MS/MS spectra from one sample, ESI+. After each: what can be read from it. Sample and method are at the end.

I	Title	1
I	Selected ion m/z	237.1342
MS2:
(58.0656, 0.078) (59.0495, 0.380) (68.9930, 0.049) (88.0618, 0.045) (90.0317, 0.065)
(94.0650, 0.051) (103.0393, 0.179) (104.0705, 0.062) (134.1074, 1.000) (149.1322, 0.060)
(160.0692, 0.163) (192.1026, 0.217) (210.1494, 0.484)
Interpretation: The ion is C10H21O6+. A better scan would help confirm this. Some main peaks are unassigned, so the spectrum may be mixed. Elutes at 432 s.

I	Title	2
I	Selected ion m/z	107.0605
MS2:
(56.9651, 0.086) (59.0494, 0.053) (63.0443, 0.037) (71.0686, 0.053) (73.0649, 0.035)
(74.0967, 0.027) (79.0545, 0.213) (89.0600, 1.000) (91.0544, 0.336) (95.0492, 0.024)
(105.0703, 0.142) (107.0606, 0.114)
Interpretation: Best ion formula, uncertain: C6H7N2+. This spectrum alone may not be enough to confirm it. Some main peaks are unassigned, so the spectrum may be mixed. Elutes at 432 s.

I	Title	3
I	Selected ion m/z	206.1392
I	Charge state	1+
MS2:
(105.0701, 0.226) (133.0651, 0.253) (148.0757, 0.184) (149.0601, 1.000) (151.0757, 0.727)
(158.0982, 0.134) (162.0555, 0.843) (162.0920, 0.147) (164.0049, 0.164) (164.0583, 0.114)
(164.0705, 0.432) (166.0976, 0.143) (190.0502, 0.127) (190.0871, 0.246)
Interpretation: No confident formula. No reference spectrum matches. Elutes at 433 s.

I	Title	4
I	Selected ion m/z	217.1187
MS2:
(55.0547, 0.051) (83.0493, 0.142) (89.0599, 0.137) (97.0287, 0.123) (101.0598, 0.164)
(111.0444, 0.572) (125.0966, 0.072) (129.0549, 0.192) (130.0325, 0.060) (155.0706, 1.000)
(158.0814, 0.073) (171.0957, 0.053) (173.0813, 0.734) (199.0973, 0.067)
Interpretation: Small ions: 173.0813 C8H13O4+, 155.0706 C8H11O3+, 111.0444 C6H7O2+. Tentative formulas, best first: C9H17N2O4+ (score 0.62, explains 87%). The first would be C9H16N2O4 as [M+H]+. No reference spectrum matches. Elutes at 434 s.

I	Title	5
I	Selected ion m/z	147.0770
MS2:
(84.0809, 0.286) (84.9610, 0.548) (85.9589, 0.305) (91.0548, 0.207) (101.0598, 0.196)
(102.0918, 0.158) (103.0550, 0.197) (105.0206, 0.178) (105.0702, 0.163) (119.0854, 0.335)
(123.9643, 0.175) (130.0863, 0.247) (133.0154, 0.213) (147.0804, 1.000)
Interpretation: The ion is C5H11N2O3+. A better scan would help confirm this. Elutes at 437 s.

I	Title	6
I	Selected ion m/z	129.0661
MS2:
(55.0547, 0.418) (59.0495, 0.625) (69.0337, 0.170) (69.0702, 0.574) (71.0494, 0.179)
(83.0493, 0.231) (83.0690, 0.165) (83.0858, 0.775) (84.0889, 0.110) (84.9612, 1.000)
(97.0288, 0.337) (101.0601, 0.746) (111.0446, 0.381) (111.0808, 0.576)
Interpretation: The ion is C5H9N2O2+. Elutes at 439 s.

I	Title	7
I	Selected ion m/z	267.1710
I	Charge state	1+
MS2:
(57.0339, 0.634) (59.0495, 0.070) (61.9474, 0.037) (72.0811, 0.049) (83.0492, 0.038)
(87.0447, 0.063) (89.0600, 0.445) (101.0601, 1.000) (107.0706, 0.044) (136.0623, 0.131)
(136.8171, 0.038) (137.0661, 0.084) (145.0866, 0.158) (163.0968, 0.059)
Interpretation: Small ions: 101.0601 C5H9O2+, 89.0600 C4H9O2+, 57.0339 C3H5O+. No confident formula. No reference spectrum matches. Elutes at 440 s.

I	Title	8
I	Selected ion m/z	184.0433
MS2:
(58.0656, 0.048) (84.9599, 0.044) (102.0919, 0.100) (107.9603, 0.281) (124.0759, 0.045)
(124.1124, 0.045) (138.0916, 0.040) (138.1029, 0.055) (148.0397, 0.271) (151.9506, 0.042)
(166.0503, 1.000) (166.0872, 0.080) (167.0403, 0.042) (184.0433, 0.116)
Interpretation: No confident formula. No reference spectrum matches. Elutes at 443 s.

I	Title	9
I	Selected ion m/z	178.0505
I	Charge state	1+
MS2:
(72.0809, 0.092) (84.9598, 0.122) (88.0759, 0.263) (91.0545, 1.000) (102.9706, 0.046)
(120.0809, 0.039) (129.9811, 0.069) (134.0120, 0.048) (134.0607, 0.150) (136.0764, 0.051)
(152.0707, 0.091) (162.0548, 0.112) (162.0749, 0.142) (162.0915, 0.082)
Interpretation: Losses from the precursor: CO2 to 134.0607. Best ion formula, uncertain: C9H8NO3+. (p = 0.69). Elutes at 446 s.

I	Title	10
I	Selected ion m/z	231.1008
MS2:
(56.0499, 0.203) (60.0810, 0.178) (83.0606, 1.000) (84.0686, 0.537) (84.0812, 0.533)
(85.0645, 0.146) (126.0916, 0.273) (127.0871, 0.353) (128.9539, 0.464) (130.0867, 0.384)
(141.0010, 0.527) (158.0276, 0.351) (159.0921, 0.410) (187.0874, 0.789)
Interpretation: Small ions: 159.0921 C10H11N2+, 84.0812 C5H10N+, 83.0606 C4H7N2+. No confident formula. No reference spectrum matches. Elutes at 448 s.

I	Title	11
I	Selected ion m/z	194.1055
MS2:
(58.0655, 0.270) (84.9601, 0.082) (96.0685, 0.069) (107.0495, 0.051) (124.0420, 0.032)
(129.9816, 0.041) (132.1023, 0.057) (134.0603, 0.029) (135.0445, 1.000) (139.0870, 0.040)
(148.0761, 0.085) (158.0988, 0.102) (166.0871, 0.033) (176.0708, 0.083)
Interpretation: Small ions: 58.0655 C3H8N+. No confident formula. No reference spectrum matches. Elutes at 449 s.

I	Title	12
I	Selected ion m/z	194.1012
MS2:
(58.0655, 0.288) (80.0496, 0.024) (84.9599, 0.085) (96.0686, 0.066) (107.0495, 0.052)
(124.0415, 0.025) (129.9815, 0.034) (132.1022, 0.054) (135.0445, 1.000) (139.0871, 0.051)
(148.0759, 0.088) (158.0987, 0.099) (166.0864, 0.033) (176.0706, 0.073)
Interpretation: Best ion formula, uncertain: C10H13N2O2+. What was isolated is the M+1 isotope of that ion. (p = 0.84). Elutes at 449 s.

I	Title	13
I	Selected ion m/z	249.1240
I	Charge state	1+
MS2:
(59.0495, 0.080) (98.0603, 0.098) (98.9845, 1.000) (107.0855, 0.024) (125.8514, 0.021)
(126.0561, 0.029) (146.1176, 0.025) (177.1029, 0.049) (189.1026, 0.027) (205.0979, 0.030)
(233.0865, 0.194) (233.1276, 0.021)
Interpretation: Small ions: 98.0603 C5H8NO+, 59.0495 C3H7O+. No confident formula. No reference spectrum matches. Elutes at 450 s.

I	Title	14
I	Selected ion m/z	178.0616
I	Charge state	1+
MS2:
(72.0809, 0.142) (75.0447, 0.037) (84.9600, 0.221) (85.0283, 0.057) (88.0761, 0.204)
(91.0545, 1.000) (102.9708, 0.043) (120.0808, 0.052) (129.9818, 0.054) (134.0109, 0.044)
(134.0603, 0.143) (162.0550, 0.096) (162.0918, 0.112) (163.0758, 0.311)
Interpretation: The ion is C8H8N3O2+. A better scan would help confirm this. Elutes at 450 s.

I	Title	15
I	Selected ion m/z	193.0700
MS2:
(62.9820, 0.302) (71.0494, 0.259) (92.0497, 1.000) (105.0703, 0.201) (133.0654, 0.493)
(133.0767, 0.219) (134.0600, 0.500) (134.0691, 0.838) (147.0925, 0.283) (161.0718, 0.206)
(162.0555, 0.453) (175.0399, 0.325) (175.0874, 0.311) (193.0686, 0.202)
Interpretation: Small ions: 105.0703 C8H9+, 71.0494 C4H7O+. No confident formula. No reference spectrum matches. Elutes at 450 s.

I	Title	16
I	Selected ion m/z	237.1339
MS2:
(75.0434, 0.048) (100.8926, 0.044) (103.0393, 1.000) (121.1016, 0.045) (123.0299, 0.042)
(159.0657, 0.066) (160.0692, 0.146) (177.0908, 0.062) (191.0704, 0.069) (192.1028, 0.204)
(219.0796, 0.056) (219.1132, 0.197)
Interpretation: Small ions: 103.0393 C4H7O3+. Tentative formulas, best first: C10H21O6+ (score 0.21, explains 36%). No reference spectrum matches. Elutes at 452 s.

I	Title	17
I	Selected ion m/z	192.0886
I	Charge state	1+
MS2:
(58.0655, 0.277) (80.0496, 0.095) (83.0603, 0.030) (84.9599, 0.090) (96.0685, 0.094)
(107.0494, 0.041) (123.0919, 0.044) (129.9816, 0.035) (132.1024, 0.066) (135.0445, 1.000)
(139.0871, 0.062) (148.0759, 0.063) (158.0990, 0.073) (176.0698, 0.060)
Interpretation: Small ions: 148.0759 C9H10NO+, 132.1024 C6H14NO2+, 58.0655 C3H8N+. No confident formula. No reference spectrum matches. Elutes at 453 s.

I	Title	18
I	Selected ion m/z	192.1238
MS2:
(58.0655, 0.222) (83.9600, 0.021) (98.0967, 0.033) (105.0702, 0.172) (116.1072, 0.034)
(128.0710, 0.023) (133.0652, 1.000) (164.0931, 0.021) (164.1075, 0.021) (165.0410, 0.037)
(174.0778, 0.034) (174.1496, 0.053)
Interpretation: Best ion formula, uncertain: C8H18NO4+. This spectrum alone may not be enough to confirm it. Elutes at 453 s.

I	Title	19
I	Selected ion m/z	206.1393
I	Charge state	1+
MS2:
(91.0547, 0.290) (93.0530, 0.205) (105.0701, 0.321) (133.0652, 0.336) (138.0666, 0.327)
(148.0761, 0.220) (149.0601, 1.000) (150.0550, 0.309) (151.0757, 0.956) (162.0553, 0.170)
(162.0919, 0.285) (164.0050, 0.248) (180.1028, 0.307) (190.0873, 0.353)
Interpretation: No confident formula. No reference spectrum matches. Elutes at 455 s.

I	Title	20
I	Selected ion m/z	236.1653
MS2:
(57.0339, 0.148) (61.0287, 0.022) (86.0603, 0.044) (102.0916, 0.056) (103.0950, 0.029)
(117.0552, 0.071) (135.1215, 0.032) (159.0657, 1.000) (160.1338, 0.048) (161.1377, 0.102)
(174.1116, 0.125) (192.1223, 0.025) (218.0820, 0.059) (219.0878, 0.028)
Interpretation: Small ions: 102.0916 C5H12NO+, 57.0339 C3H5O+. No confident formula. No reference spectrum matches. Elutes at 456 s.

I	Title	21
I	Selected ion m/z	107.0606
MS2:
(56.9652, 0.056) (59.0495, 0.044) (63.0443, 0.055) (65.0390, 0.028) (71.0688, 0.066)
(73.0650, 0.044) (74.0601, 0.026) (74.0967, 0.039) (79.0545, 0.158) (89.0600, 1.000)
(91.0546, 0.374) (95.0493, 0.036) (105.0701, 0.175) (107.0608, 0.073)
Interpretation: Best ion formula, uncertain: C6H7N2+. This spectrum alone may not be enough to confirm it. Some main peaks are unassigned, so the spectrum may be mixed. Elutes at 458 s.

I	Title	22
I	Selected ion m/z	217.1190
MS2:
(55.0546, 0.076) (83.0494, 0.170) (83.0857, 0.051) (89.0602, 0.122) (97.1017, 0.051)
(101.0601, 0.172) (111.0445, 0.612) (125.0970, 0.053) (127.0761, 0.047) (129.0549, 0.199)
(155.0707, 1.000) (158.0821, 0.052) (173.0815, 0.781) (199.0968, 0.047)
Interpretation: Best ion formula, uncertain: C9H17N2O4+. This spectrum alone may not be enough to confirm it. (p = 0.81). Elutes at 460 s.
Chance of each structure for C9H16N2O4 [M+H]+: 45% prolylthreonine, CC(O)C(NC(=O)C1CCCN1)C(=O)O | 55% none of these

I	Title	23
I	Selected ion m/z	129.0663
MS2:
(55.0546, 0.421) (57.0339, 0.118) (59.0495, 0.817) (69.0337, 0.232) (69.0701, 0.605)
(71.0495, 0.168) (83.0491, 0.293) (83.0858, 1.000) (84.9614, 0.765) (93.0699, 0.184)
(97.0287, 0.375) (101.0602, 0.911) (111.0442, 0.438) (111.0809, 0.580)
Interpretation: The ion is C5H9N2O2+. Elutes at 462 s.

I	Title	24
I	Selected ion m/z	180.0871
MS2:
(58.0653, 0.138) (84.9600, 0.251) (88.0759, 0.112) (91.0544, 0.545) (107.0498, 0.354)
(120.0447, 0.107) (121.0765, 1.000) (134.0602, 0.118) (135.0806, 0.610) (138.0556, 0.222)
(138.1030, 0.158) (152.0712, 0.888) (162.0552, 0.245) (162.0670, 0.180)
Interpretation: Small ions: 88.0759 C4H10NO+, 58.0653 C3H8N+. No confident formula. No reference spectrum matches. Elutes at 463 s.

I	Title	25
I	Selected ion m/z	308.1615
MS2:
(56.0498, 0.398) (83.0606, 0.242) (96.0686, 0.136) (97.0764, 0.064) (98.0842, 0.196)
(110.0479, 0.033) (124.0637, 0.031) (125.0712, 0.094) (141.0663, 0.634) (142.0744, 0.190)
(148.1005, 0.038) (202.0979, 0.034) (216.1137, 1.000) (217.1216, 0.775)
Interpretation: Small ions: 141.0663 C6H9N2O2+, 83.0606 C4H7N2+, 56.0498 C3H6N+. Tentative formulas, best first: C15H22N3O4+ (score 0.74, explains 89%). The first would be C15H21N3O4 as [M+H]+. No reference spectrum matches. Elutes at 464 s.

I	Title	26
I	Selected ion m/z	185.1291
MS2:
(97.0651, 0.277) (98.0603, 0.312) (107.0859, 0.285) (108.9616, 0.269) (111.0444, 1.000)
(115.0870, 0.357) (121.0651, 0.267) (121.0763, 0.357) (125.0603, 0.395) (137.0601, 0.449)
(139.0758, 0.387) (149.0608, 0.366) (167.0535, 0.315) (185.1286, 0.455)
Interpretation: Best ion formula, uncertain: C9H17N2O2+. (p = 0.89). Elutes at 464 s.

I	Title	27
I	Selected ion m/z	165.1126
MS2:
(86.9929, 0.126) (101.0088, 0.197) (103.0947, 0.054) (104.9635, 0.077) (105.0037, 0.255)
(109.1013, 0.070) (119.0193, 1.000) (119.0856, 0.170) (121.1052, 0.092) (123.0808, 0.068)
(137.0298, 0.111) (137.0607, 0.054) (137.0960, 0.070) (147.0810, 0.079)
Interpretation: Best ion formula, uncertain: C7H17O4+. This spectrum alone may not be enough to confirm it. Some main peaks are unassigned, so the spectrum may be mixed. Elutes at 465 s.

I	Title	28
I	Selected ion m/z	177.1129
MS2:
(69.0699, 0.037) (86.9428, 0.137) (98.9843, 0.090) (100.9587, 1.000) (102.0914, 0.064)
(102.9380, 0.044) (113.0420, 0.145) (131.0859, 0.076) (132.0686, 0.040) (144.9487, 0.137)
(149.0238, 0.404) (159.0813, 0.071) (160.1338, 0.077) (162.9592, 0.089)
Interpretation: The ion is C8H17O4+. A better scan would help confirm this. Some main peaks are unassigned, so the spectrum may be mixed. Elutes at 465 s.

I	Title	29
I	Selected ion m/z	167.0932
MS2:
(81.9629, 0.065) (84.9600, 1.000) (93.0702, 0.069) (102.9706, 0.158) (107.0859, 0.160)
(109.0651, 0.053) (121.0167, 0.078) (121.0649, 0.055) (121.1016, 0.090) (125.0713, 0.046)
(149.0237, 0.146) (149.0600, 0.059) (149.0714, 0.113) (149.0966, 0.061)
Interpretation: Best ion formula, uncertain: C7H11N4O+. Some main peaks are unassigned, so the spectrum may be mixed. Elutes at 465 s.

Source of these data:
MS platform: Q Exactive
Preparation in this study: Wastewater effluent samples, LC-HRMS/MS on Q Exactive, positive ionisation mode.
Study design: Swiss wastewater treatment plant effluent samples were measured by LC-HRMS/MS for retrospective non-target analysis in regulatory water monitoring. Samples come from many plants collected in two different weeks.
Method: positive mode LC-MS/MS Q Exactive
Material: wastewater effluent
Data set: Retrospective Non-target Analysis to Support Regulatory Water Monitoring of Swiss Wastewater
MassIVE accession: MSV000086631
